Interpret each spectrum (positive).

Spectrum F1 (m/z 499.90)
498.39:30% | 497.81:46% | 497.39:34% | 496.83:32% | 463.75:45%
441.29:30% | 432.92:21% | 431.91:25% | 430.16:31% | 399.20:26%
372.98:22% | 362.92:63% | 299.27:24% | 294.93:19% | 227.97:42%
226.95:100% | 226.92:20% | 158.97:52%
Reads as inorganic or metal-containing ion. RT = 8.0 min

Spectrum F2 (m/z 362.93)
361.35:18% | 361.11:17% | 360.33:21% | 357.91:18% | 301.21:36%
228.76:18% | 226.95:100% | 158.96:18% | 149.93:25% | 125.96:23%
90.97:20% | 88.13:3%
Reads as inorganic or metal-containing ion. RT = 8.3 min

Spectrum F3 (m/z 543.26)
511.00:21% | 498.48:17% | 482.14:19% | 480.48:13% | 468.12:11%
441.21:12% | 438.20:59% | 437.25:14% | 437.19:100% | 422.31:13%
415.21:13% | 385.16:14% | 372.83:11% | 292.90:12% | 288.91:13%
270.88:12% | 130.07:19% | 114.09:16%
Ion formula probably C28H40NaO9+. RT = 5.4 min

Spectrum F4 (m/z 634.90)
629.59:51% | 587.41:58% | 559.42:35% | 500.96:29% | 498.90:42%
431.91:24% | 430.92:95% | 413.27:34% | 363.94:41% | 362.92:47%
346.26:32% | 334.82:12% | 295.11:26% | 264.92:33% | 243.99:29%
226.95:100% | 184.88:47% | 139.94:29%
Reads as inorganic or metal-containing ion. RT = 7.3 min

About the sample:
Species: Homo sapiens
MS platform: maXis
Preparation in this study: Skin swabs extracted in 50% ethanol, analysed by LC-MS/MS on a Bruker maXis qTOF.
Material: facial skin swab
Time: day 9
Title: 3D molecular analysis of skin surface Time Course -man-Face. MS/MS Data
